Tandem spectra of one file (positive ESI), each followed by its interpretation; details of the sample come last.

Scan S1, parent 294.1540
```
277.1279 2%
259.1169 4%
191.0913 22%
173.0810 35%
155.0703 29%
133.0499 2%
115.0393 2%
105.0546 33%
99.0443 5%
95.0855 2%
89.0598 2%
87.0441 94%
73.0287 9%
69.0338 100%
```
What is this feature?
[M+NH4]+ of C12H20O7, probably 3R-[3R-(3R-Hydroxybutyryloxy)-butyryloxy)buteric acid, CC(O)CC(=O)OC(C)CC(=O)OC(C)CC(=O)O. tR 136 s.
Possible structures for C12H20O7 [M+NH4]+ (probability): 3R-[3R-(3R-Hydroxybutyryloxy)-butyryloxy)buteric acid, CC(O)CC(=O)OC(C)CC(=O)OC(C)CC(=O)O: 0.71 | 2-[3-(4-hydroxybutanoyloxy)butanoyloxy]butanoic acid, CCC(OC(=O)CC(C)OC(=O)CCCO)C(=O)O: 0.04 | other: 0.25
Peaks: 69.0338 C4H5O+ | 73.0287 C3H5O2+ | 87.0441 C4H7O2+ | 99.0443 C5H7O2+ | 105.0546 C4H9O3+ | 155.0703 C8H11O3+ | 173.0810 C8H13O4+ | 191.0913 C8H15O5+ | 259.1169 C12H19O6+

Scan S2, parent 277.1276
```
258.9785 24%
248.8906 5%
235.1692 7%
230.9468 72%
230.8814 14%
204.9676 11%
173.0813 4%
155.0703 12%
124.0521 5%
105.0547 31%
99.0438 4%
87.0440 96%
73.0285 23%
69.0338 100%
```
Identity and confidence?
[M+H]+ of C12H20O7, probably 3R-[3R-(3R-Hydroxybutyryloxy)-butyryloxy)buteric acid, CC(O)CC(=O)OC(C)CC(=O)OC(C)CC(=O)O. tR 137 s.
Possible structures for C12H20O7 [M+H]+ (probability): 3R-[3R-(3R-Hydroxybutyryloxy)-butyryloxy)buteric acid, CC(O)CC(=O)OC(C)CC(=O)OC(C)CC(=O)O: 0.71 | other: 0.29
Peaks: 69.0338 C4H5O+ | 73.0285 C3H5O2+ | 87.0440 C4H7O2+ | 99.0438 C5H7O2+ | 105.0547 C4H9O3+ | 155.0703 C8H11O3+ | 173.0813 C8H13O4+

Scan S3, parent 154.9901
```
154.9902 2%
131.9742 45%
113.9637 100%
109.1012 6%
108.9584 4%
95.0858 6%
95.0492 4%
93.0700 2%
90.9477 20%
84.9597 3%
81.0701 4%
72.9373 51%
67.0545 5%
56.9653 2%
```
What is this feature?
Reads as inorganic or metal-containing ion. tR 137 s.

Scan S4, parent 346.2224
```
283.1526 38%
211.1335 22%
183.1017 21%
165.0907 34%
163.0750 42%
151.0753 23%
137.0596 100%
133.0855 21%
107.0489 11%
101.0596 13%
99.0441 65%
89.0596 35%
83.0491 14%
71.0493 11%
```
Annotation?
Likely formula C17H28O6 ([M+NH4]+, ion C17H32NO6+). tR 139 s.
Peaks: 71.0493 C4H7O+ | 83.0491 C5H7O+ | 89.0596 C4H9O2+ | 99.0441 C5H7O2+ | 101.0596 C5H9O2+ | 107.0489 C7H7O+ | 137.0596 C8H9O2+ | 151.0753 C9H11O2+ | 163.0750 C10H11O2+ | 165.0907 C10H13O2+ | 183.1017 C10H15O3+ | 211.1335 C12H19O3+ | 283.1526 C15H23O5+

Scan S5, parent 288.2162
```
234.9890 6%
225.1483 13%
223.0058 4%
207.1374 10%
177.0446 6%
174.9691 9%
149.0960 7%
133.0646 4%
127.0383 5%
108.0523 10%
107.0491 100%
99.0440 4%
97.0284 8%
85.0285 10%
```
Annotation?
Ion formula probably C15H30NO4+. tR 140 s.
Peaks: 85.0285 C4H5O2+ | 97.0284 C5H5O2+ | 99.0440 C5H7O2+ | 107.0491 C7H7O+ | 127.0383 C6H7O3+ | 149.0960 C10H13O+ | 207.1374 C13H19O2+ | 225.1483 C13H21O3+

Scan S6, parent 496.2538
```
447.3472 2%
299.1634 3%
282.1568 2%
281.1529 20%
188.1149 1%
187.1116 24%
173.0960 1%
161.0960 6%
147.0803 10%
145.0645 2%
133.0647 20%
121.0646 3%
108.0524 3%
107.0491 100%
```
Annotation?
[M+NH4]+ of C25H34O9; a weak lead is OCC1OC(OC(CCc2ccc(O)cc2)CC(O)CCc2ccc(O)cc2)C(O)C(O)C1O or something close to it. tR 141 s.
Possible structures for C25H34O9 [M+NH4]+ (probability): OCC1OC(OC(CCc2ccc(O)cc2)CC(O)CCc2ccc(O)cc2)C(O)C(O)C1O: 0.52 | OCC1OC(OC(CCc2ccc(O)cc2)C(O)CCCc2ccc(O)cc2)C(O)C(O)C1O: 0.06 | other: 0.42
Peaks: 107.0491 C7H7O+ | 133.0647 C9H9O+ | 147.0803 C10H11O+ | 161.0960 C11H13O+ | 187.1116 C13H15O+

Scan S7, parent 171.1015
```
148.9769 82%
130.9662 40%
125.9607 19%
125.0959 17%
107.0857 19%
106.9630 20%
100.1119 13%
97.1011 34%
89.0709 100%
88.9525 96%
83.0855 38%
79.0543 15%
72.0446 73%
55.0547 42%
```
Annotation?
Ion formula C9H15O3+; adduct and structure open. Much of the strong signal is not assigned to this ion. tR 142 s.

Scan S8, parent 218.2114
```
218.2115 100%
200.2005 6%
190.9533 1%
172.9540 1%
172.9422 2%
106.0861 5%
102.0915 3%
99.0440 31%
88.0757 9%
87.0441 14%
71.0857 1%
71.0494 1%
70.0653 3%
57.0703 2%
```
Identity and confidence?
Ion formula C12H28NO2+; adduct and structure open. tR 144 s.
Peaks: 57.0703 C4H9+ | 71.0857 C5H11+ | 87.0441 C4H7O2+ | 200.2005 C12H26NO+ | 218.2115 C12H28NO2+ (precursor)

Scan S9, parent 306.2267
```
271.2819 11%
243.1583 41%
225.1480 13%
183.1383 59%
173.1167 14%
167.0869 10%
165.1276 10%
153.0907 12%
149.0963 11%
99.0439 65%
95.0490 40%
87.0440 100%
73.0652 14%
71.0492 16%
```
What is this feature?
Ion formula probably C15H32NO5+. A better scan would help confirm this. tR 144 s.
Peaks: 71.0492 C4H7O+ | 73.0652 C4H9O+ | 87.0440 C4H7O2+ | 95.0490 C6H7O+ | 99.0439 C5H7O2+ | 149.0963 C10H13O+ | 153.0907 C9H13O2+ | 165.1276 C11H17O+ | 173.1167 C9H17O3+ | 225.1480 C13H21O3+ | 243.1583 C13H23O4+

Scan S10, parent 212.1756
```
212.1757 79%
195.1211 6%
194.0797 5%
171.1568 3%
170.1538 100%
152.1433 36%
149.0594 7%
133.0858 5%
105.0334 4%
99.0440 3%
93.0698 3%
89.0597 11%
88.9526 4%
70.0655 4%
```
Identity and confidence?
Ion formula probably C11H22N3O+. tR 144 s.
Possible structures for C11H21N3O [M+H]+ (probability): 6-epi-monanchorin, CCCCCC1OC2CCC1NC(=N)N2: 0.05 | N=C(N)OCC1CCCN2CCCCC12 (in silico): 0.05 | other: 0.90
Peaks: 152.1433 C10H18N+ | 170.1538 C10H20NO+ | 212.1757 C11H22N3O+ (precursor)

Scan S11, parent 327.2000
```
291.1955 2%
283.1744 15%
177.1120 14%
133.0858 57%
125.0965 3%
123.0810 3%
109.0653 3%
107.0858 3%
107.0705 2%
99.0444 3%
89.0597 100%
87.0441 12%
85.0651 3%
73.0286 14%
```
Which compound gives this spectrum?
[M+H]+ of C14H30O8, probably heptaethylene glycol, OCCOCCOCCOCCOCCOCCOCCO. Class: Organooxygen compounds. tR 145 s.
Possible structures for C14H30O8 [M+H]+ (probability): heptaethylene glycol, OCCOCCOCCOCCOCCOCCOCCO: 0.73 | other: 0.27
Peaks: 73.0286 C3H5O2+ | 87.0441 C4H7O2+ | 89.0597 C4H9O2+ (*CCOCCO) | 177.1120 C8H17O4+ (*CCOCCOCCOCCO) | 283.1744 C12H27O7+

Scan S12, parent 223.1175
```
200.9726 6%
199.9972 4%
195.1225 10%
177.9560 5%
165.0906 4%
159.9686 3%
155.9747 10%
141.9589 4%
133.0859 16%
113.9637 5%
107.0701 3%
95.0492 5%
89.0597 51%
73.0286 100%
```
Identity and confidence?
[M+H]+ of C9H18O6; a weak lead is 2-[2-[2-(2-hydroxyethoxy)ethoxy]ethoxy]ethyl formate, O=COCCOCCOCCOCCO or something close to it. Class: Carboxylic acids and derivatives. tR 145 s.
Possible structures for C9H18O6 [M+H]+ (probability): 2-[2-[2-(2-hydroxyethoxy)ethoxy]ethoxy]ethyl formate, O=COCCOCCOCCOCCO: 0.43 | other: 0.57
Peaks: 73.0286 C3H5O2+ | 89.0597 C4H9O2+ | 95.0492 C6H7O+ | 195.1225 C8H19O5+

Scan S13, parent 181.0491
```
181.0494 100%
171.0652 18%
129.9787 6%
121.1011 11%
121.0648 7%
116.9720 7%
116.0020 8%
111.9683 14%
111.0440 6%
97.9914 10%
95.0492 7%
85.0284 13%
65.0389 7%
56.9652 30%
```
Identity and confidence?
Ion formula C9H9O4+; adduct and structure open. tR 145 s.

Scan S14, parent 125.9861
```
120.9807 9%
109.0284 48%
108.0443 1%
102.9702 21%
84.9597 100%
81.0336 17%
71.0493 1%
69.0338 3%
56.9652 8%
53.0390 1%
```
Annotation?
Likely calcium adduct ion: CaC3H4NO2+. tR 147 s.

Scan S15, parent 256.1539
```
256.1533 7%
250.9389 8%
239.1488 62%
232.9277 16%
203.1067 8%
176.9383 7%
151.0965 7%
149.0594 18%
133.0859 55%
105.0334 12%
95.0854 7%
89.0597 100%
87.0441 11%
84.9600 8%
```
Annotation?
Likely formula C13H18O4 ([M+NH4]+, ion C13H22NO4+). A better scan would help confirm this. tR 148 s.
Peaks: 87.0441 C4H7O2+ | 89.0597 C4H9O2+ | 95.0854 C7H11+ | 105.0334 C7H5O+ | 151.0965 C6H15O4+ | 203.1067 C13H15O2+ | 256.1533 C13H22NO4+ (precursor)

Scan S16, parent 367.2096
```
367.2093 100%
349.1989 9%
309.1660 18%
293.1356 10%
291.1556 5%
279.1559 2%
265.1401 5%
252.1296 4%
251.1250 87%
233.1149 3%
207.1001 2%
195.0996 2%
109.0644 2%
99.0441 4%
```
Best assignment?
Likely formula C18H32O6 ([M+Na]+, ion C18H32NaO6+). tR 150 s.
Peaks: 99.0441 C5H7O2+ | 251.1250 C12H20NaO4+ | 265.1401 C13H22NaO4+ | 291.1556 C15H24NaO4+ | 293.1356 C14H22NaO5+ | 309.1660 C15H26NaO5+ | 349.1989 C18H30NaO5+ | 367.2093 C18H32NaO6+ (precursor)

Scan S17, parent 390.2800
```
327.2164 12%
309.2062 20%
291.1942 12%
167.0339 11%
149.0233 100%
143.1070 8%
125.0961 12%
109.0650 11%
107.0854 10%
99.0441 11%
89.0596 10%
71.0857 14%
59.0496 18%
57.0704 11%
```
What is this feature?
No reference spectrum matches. No formula scored well. Small ions: 143.1070 C8H15O2+, 109.0650 C7H9O+, 107.0854 C8H11+, 89.0596 C4H9O2+, 71.0857 C5H11+, 59.0496 C3H7O+, 57.0704 C4H9+. tR 151 s.

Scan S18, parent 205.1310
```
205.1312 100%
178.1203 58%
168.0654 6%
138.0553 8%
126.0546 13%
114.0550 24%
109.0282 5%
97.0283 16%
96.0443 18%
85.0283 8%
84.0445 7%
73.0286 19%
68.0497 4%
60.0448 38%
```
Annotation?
Ion formula probably C10H18N2NaO+. A better scan would help confirm this. tR 152 s.
Peaks: 60.0448 C2H6NO+ | 68.0497 C4H6N+ | 84.0445 C4H6NO+ | 96.0443 C5H6NO+ | 178.1203 C9H17NNaO+ | 205.1312 C10H18N2NaO+ (precursor)

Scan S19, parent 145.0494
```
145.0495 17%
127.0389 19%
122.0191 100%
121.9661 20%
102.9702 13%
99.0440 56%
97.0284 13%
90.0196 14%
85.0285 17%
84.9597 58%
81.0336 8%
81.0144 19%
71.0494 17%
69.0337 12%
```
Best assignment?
Ion formula probably C6H9O4+. Much of the strong signal is not assigned to this ion. tR 153 s.

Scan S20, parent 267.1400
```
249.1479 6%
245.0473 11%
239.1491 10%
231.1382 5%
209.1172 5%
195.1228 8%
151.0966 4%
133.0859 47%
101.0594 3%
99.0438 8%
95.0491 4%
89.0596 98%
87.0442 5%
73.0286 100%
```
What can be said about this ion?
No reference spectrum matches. No formula scored well. Small ions: 89.0596 C4H9O2+, 73.0286 C3H5O2+. tR 154 s.

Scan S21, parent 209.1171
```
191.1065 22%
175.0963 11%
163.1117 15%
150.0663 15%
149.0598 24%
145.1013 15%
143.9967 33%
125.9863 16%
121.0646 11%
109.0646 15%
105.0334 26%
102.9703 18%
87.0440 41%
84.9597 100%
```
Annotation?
Ion formula C12H17O3+; adduct and structure open. tR 155 s.

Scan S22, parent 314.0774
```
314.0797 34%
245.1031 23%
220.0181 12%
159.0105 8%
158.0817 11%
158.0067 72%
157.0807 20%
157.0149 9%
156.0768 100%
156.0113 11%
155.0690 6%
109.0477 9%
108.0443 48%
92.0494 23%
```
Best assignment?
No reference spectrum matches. No formula scored well. Small ions: 158.0817 C7H12NO3+, 92.0494 C6H6N+. tR 157 s.

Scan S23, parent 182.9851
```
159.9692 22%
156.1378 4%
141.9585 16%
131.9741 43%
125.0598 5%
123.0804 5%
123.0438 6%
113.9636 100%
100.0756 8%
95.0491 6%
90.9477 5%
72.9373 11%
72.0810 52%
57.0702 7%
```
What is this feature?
Likely iron adduct ion: FeC5H7N2O2+. tR 161 s.

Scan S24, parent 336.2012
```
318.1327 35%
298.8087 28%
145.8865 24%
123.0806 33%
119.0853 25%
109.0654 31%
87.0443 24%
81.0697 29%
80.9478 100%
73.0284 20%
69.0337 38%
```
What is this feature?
Likely formula C15H26O7 ([M+NH4]+, ion C15H30NO7+). A better scan would help confirm this. tR 161 s.
Peaks: 69.0337 C4H5O+ | 73.0284 C3H5O2+ | 81.0697 C6H9+ | 87.0443 C4H7O2+ | 109.0654 C7H9O+ | 119.0853 C9H11+ | 123.0806 C8H11O+

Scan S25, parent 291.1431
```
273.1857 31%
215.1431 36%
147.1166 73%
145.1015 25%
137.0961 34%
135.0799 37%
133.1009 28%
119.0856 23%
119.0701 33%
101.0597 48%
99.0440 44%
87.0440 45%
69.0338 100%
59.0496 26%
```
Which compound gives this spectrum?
Likely formula C13H22O7 ([M+H]+, ion C13H23O7+). tR 161 s.
Possible structures for C13H22O7 [M+H]+ (probability): COC(=O)CC(C)OC(=O)CC(C)OC(=O)CC(C)O: 0.19 | 3-[3-(4-hydroxybutanoyloxy)pentanoyloxy]butanoic acid, CCC(CC(=O)OC(C)CC(=O)O)OC(=O)CCCO: 0.04 | other: 0.77
Peaks: 59.0496 C3H7O+ | 69.0338 C4H5O+ | 87.0440 C4H7O2+ | 99.0440 C5H7O2+ | 101.0597 C5H9O2+ | 119.0701 C5H11O3+ | 119.0856 C9H11+ | 135.0799 C9H11O+ | 137.0961 C9H13O+ | 145.1015 C11H13+ | 147.1166 C11H15+

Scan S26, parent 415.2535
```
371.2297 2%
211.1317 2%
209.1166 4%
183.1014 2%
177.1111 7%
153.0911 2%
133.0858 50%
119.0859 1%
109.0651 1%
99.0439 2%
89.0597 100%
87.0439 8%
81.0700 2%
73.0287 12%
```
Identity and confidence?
[M+H]+ of C18H38O10; best candidate, uncertain: Nonaethylene glycol, OCCOCCOCCOCCOCCOCCOCCOCCOCCO. tR 161 s.
Possible structures for C18H38O10 [M+H]+ (probability): Nonaethylene glycol, OCCOCCOCCOCCOCCOCCOCCOCCOCCO: 0.64 | other: 0.36
Peaks: 73.0287 C3H5O2+ | 87.0439 C4H7O2+ | 89.0597 C4H9O2+ | 177.1111 C8H17O4+

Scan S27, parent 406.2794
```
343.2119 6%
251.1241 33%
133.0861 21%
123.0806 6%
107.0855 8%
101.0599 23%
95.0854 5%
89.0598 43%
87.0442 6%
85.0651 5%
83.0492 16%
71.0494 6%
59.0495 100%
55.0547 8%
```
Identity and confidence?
Likely formula C20H36O7 ([M+NH4]+, ion C20H40NO7+). tR 162 s.
Peaks: 55.0547 C4H7+ | 59.0495 C3H7O+ | 71.0494 C4H7O+ | 83.0492 C5H7O+ | 85.0651 C5H9O+ | 87.0442 C4H7O2+ | 89.0598 C4H9O2+ | 95.0854 C7H11+ | 101.0599 C5H9O2+ | 107.0855 C8H11+ | 123.0806 C8H11O+ | 343.2119 C18H31O6+

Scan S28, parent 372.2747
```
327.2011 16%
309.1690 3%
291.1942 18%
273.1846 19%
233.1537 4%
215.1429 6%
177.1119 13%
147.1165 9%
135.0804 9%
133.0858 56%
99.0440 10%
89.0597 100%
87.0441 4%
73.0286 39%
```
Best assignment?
Ion formula probably C20H38NO5+. tR 162 s.
Peaks: 73.0286 C3H5O2+ | 99.0440 C5H7O2+ | 135.0804 C9H11O+ | 147.1165 C11H15+ | 273.1846 C18H25O2+ | 291.1942 C18H27O3+

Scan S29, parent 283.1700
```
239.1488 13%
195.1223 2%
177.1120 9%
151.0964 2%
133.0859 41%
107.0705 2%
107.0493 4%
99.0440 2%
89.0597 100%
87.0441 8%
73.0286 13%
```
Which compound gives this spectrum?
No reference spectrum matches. No formula scored well. Small ions: 89.0597 C4H9O2+, 87.0441 C4H7O2+, 73.0286 C3H5O2+. tR 164 s.

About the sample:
Source given for the study: environmental samples
Mass spectrometer: Q Exactive
Preparation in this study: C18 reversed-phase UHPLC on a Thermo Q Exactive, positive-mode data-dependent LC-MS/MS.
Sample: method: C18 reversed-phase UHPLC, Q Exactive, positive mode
Data set: EMP 500 Metabolomics
